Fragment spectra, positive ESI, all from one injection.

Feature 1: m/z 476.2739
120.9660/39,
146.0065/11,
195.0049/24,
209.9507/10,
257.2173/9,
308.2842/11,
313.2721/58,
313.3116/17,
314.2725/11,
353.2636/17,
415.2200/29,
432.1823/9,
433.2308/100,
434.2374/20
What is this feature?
Tentatively the lipid LPE 16:0 (C21H44NO7P, [M+Na]+). Observed at 6.7 min.
Fragment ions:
- 433.2308 = C19H39NaO7P+ (C2H5N lost)
- 415.2200 = C19H37NaO6P+ (C2H7NO lost)
- 313.3116 = C20H41O2+ (CH3NNaO5P lost)
- 313.2721 = C19H37O3+ (C2H7NNaO4P lost)

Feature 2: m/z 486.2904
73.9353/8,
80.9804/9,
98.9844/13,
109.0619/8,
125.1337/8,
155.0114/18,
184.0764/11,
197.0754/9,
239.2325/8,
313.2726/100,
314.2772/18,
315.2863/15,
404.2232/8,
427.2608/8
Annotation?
Tentatively the lipid LPG 16:0 (C22H45O9P, [M+H]+). The selected precursor is its M+1 isotope peak. Observed at 7.0 min.

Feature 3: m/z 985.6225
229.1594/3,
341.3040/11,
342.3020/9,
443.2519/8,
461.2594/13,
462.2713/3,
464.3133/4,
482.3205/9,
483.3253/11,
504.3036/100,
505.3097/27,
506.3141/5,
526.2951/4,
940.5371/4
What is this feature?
Tentative composition C46H96N2NaO14P2+. Observed at 7.4 min.
Fragment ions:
- 342.3020 = C20H40NO3+

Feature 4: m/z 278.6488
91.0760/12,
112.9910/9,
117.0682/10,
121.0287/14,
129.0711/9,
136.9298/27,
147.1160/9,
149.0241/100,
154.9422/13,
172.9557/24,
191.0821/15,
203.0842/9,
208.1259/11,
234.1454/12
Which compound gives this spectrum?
Formula: undetermined. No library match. Observed at 7.4 min.

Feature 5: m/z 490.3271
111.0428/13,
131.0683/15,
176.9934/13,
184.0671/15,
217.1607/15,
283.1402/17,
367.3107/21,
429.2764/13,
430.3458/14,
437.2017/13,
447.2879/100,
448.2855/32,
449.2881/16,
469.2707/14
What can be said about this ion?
Tentative composition C23H50NNaO6P+. A better scan would help confirm this. Observed at 7.5 min.

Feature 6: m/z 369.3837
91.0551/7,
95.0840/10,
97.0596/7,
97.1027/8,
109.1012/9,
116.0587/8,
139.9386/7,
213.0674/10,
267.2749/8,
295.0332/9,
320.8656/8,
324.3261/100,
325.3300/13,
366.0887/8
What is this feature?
C23H49N2O+; most likely C23H48N2O as [M+H]+. No structure assigned. Observed at 7.9 min.
Fragment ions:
- 324.3261 = C21H42NO+ (C2H7N lost)
- 109.1012 = C8H13+
- 91.0551 = C7H7+
Structure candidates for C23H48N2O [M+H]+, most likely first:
- Stearamidopropyl dimethylamine, CCCCCCCCCCCCCCCCCC(=O)NCCCN(C)C: 0.47
- N-[3-(dimethylamino)propyl]-16-methylheptadecanamide, CC(C)CCCCCCCCCCCCCCC(=O)NCCCN(C)C: 0.19
- not listed: 0.34

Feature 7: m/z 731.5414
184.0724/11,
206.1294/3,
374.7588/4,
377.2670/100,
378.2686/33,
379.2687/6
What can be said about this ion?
Composition C42H76NaO8+; not identified further. A better scan would help confirm this. Observed at 8.0 min.
Fragment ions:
- 379.2687 = C19H39O7+
- 184.0724 = C9H12O4+•

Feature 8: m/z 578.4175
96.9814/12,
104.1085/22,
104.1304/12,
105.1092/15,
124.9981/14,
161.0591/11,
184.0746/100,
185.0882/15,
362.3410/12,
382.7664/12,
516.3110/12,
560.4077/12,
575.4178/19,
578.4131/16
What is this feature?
Probably LPC 22:1, C30H60NO7P, as [M+H]+. Much of the strong signal is not assigned to this ion. Observed at 8.3 min.

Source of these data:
Organism or sample type: Mus musculus
Acquired on: maXis
Preparation in this study: Tissue and swab extracts in ethanol-water (9:1) or methanol-water (1:1) with sulfa drug internal standards; reverse phase C18 LC-MS, ESI positive, maXis impact HD QTOF.
Genotype: specific pathogen free
Sex: female
Method: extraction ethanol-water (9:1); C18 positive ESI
Health: healthy
Extract: ethanol-water (9:1)
Data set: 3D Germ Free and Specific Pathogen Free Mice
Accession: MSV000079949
